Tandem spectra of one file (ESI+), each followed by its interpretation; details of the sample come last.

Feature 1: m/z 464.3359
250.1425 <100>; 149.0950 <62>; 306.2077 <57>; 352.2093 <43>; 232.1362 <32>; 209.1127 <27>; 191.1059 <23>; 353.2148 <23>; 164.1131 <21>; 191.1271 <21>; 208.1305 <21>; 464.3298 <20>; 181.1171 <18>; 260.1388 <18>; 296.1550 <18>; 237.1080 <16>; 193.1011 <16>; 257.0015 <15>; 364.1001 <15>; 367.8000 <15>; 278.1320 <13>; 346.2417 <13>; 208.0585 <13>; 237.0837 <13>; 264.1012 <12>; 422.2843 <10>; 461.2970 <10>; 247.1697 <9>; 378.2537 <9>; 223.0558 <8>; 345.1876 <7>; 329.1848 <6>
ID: Ion formula probably C27H46NO5+. Estimated probability 0.61. Eluted at 472 s.
Annotated peaks: 352.2093 C19H30NO5+ | 306.2077 C18H28NO3+ | 250.1425 C14H20NO3+ | 247.1697 C16H23O2+ | 208.0585 C10H10NO4+ | 193.1011 C15H13+ | 191.1271 C9H19O4+ | 191.1059 C12H15O2+ | 149.0950 C10H13O+

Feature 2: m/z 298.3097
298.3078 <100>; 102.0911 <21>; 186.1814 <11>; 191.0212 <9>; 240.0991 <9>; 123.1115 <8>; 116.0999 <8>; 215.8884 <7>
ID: The ion is C19H40NO+. Eluted at 481 s.

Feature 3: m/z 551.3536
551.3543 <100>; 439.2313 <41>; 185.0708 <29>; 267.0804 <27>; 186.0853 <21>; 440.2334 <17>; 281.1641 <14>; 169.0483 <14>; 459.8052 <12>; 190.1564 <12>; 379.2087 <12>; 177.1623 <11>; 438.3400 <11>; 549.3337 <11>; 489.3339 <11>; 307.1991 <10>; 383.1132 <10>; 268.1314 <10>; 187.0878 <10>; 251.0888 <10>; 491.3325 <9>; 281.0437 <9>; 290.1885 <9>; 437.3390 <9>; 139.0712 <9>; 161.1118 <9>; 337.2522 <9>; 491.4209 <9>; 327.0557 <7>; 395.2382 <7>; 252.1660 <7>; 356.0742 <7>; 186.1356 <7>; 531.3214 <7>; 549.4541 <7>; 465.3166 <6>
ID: Ion formula probably C29H52NaO8+. A better scan would help confirm this. Eluted at 485 s.

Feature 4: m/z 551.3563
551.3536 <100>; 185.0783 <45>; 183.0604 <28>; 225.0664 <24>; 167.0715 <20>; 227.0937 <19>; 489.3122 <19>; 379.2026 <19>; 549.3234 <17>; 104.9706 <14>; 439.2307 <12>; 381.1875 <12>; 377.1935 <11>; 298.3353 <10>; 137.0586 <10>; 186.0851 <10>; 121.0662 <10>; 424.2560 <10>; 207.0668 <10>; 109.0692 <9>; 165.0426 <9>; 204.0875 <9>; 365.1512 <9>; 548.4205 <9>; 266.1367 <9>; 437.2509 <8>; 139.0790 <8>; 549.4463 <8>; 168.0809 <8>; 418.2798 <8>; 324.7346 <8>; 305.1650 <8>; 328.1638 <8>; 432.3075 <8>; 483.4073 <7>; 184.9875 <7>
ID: Ion formula probably C29H52NaO8+. A better scan would help confirm this. Eluted at 492 s.

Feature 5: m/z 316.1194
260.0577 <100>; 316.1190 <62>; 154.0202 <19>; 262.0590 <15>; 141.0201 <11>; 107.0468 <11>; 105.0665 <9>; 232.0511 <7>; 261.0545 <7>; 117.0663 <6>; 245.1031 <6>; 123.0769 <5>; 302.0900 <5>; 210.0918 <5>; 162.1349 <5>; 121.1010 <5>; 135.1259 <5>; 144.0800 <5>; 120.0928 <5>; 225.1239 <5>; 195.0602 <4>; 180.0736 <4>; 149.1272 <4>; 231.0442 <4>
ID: [M+H]+ of C17H18ClN3O; best candidate, uncertain: Bumetrizole, Cc1cc(-n2nc3ccc(Cl)cc3n2)c(O)c(C(C)(C)C)c1. Likely class: Azoles. A better scan would help confirm this. Estimated probability 0.56. Eluted at 494 s.
Annotated peaks: 316.1190 C17H19ClN3O+ (precursor) | 260.0577 C13H11ClN3O+ | 232.0511 C13H11ClNO+ | 210.0918 C14H12NO+ | 144.0800 C10H10N+ | 141.0201 C6H6ClN2+ | 121.1010 C9H13+
Candidates for C17H18ClN3O [M+H]+, with the chance of each: Bumetrizole, Cc1cc(-n2nc3ccc(Cl)cc3n2)c(O)c(C(C)(C)C)c1 (0.56) | other (0.44)

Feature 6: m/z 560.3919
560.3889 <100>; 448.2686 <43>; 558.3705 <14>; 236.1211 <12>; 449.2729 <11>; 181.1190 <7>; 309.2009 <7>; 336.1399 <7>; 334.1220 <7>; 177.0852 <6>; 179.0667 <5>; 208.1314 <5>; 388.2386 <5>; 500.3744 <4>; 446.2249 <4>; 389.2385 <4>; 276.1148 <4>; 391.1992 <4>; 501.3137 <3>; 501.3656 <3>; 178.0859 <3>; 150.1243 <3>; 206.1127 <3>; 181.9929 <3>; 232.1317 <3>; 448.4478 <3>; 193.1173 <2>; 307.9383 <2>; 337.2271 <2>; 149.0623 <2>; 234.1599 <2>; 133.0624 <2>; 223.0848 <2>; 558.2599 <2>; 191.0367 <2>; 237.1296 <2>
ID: Ion C31H55NNaO6+, likely [M+Na]+ of C31H55NO6; structure open. A better scan would help confirm this. Estimated probability 0.78. Eluted at 499 s.
Annotated peaks: 560.3889 C31H55NNaO6+ (precursor) | 448.2686 C23H39NNaO6+ | 336.1399 C15H23NNaO6+ | 309.2009 C16H30NaO4+ | 181.1190 C9H18NaO2+ | 179.0667 C8H12NaO3+ | 150.1243 C8H17NNa+ | 133.0624 C7H10NaO+

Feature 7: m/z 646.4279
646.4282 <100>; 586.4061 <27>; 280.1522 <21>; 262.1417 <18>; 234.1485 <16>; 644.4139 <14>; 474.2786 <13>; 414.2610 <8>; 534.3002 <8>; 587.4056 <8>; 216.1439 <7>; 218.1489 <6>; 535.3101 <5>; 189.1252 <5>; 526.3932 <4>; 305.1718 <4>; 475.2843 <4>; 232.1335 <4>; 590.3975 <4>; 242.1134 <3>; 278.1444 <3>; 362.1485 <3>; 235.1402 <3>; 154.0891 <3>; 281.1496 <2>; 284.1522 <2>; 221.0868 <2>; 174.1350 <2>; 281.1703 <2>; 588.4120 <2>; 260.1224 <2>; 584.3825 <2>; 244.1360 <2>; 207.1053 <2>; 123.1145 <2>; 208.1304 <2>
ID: Ion C35H61NNaO8+, likely [M+Na]+ of C35H61NO8; structure open. A better scan would help confirm this. Estimated probability 0.71. Eluted at 501 s.
Annotated peaks: 646.4282 C35H61NNaO8+ (precursor) | 590.3975 C32H57NNaO7+ | 586.4061 C33H57NNaO6+ | 534.3002 C27H45NNaO8+ | 526.3932 C33H52NO4+ | 474.2786 C25H41NNaO6+ | 414.2610 C23H37NNaO4+ | 305.1718 C16H26NaO4+ | 281.1703 C14H26NaO4+ | 281.1496 C17H22NaO2+ | 242.1134 C13H17NNaO2+ | 234.1485 C14H20NO2+ | 232.1335 C14H18NO2+ | 208.1304 C10H19NNaO2+ | 189.1252 C11H18NaO+

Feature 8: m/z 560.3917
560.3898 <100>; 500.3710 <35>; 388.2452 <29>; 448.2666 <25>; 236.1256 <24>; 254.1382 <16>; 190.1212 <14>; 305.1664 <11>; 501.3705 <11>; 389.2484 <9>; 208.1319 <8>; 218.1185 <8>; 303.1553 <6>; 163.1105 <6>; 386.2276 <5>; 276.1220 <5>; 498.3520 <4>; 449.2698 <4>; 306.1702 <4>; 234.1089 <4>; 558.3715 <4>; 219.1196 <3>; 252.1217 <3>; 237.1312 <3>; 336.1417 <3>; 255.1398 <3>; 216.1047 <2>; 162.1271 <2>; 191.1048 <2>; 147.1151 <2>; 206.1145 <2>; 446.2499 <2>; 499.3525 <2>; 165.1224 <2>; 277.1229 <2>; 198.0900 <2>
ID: Ion C31H55NNaO6+, likely [M+Na]+ of C31H55NO6; structure open. Estimated probability 0.84. Eluted at 504 s.
Annotated peaks: 560.3898 C31H55NNaO6+ (precursor) | 500.3710 C29H51NNaO4+ | 498.3520 C29H49NNaO4+ | 448.2666 C23H39NNaO6+ | 446.2499 C23H37NNaO6+ | 388.2452 C21H35NNaO4+ | 386.2276 C21H33NNaO4+ | 336.1417 C15H23NNaO6+ | 303.1553 C16H24NaO4+ | 236.1256 C11H19NNaO3+ | 234.1089 C11H17NNaO3+ | 218.1185 C13H16NO2+ | 206.1145 C10H17NNaO2+ | 191.1048 C10H16NaO2+ | 162.1271 C11H16N+

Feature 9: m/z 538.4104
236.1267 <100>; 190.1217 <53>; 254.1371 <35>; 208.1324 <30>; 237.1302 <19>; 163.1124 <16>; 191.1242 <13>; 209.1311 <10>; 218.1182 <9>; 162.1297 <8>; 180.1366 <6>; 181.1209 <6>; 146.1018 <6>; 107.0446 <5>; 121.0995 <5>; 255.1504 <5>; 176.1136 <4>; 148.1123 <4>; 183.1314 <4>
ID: Ion formula probably C31H56NO6+. Estimated probability 0.65. Eluted at 504 s.
Annotated peaks: 254.1371 C13H20NO4+ | 236.1267 C13H18NO3+ | 218.1182 C13H16NO2+ | 209.1311 C16H17+ | 208.1324 C12H18NO2+ | 190.1217 C12H16NO+ | 181.1209 C11H17O2+ | 163.1124 C11H15O+ | 148.1123 C10H14N+

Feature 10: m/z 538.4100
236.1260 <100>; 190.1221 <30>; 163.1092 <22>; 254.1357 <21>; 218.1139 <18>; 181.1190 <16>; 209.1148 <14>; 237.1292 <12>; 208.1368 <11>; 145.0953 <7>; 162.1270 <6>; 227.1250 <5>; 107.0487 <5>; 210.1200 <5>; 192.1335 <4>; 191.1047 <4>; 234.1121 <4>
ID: Ion formula probably C31H56NO6+. A better scan would help confirm this. Estimated probability 0.85. Eluted at 505 s.
Annotated peaks: 234.1121 C13H16NO3+ | 190.1221 C12H16NO+ | 162.1270 C11H16N+ | 107.0487 C7H7O+
Candidates for C31H55NO6 [M+H]+, with the chance of each: Malyngamide E, CCCCCCCC(C)CC(CC=CCCC(=O)NC(COC)C(O)C1=CC(C)C(O)C(C)(C)C1=O)OC (0.15) | CCCCCCCC(C)CC(CC=CCCC(=O)NCC(O)(COC)C1=CC(C)C(O)C(C)(C)C1=O)OC (0.06) | other (0.79)

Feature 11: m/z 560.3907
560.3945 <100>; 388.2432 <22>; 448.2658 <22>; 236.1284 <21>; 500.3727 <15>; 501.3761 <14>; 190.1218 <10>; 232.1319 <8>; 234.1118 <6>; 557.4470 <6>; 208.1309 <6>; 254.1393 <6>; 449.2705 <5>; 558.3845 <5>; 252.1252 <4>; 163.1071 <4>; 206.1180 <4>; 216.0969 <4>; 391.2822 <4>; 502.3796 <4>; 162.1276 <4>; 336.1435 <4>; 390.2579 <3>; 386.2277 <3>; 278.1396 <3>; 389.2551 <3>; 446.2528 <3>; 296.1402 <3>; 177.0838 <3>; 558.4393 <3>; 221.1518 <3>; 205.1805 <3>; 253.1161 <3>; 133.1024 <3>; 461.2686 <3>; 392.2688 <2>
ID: Ion C31H55NNaO6+, likely [M+Na]+ of C31H55NO6; structure open. Estimated probability 0.79. Eluted at 506 s.
Annotated peaks: 560.3945 C31H55NNaO6+ (precursor) | 448.2658 C23H39NNaO6+ | 446.2528 C23H37NNaO6+ | 390.2579 C21H37NNaO4+ | 388.2432 C21H35NNaO4+ | 386.2277 C21H33NNaO4+ | 336.1435 C15H23NNaO6+ | 278.1396 C15H20NO4+ | 254.1393 C13H20NO4+ | 236.1284 C13H18NO3+ | 208.1309 C10H19NNaO2+ | 206.1180 C12H16NO2+ | 205.1805 C11H25O3+ | 190.1218 C12H16NO+ | 162.1276 C11H16N+ | 133.1024 C10H13+

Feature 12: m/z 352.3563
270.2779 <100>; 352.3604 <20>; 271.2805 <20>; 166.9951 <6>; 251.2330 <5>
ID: Ion C23H46NO+, likely [M+H]+ of C23H45NO; structure open. Estimated probability 0.90. Eluted at 510 s.
Annotated peaks: 352.3604 C23H46NO+ (precursor) | 270.2779 C17H36NO+
Candidates for C23H45NO [M+H]+, with the chance of each: N-cyclohexylheptadecanamide, CCCCCCCCCCCCCCCCC(=O)NC1CCCCC1 (0.25) | CCCCCCCCCCCCCCCC(=O)N(C)C1CCCCC1 (in silico) (0.04) | other (0.71)

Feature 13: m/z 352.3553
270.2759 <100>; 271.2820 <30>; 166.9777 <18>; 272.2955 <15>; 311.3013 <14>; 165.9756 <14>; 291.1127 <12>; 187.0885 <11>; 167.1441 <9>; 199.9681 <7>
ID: Ion formula probably C23H46NO+. A better scan would help confirm this. Some main peaks are unassigned, so the spectrum may be mixed. Eluted at 511 s.

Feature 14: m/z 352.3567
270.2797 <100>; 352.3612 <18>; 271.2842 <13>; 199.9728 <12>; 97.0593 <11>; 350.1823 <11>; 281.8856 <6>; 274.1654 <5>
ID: Ion C23H46NO+, likely [M+H]+ of C23H45NO; structure open. Estimated probability 0.88. Eluted at 515 s.
Annotated peaks: 352.3612 C23H46NO+ (precursor) | 270.2797 C17H36NO+
Candidates for C23H45NO [M+H]+, with the chance of each: N-cyclohexylheptadecanamide, CCCCCCCCCCCCCCCCC(=O)NC1CCCCC1 (0.25) | CCCCCCCCCCCCCCCC(=O)N(C)C1CCCCC1 (in silico) (0.04) | other (0.71)

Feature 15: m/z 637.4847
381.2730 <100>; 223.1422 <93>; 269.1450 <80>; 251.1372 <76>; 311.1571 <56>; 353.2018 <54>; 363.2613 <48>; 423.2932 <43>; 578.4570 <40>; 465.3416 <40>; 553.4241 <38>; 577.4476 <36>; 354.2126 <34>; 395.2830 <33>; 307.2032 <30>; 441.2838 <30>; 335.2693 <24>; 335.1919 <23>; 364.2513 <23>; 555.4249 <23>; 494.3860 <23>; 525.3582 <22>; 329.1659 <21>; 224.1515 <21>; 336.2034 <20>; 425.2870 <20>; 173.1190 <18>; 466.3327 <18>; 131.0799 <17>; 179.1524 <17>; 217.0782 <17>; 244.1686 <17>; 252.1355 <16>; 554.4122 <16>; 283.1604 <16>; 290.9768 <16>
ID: Ion formula probably C39H66NaO5+. This ion alone may not settle the call. Some main peaks are unassigned, so the spectrum may be mixed. Eluted at 516 s.

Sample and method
Organism: Trachymyrmex septentrionalis fungus garden
Mass spectrometer: maXis
Latitude and longitude as deposited: 34.92 N, 79.35 W
Method: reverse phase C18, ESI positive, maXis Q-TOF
Material: fungus garden
Extract: dichloromethane-methanol 2:1
Dataset: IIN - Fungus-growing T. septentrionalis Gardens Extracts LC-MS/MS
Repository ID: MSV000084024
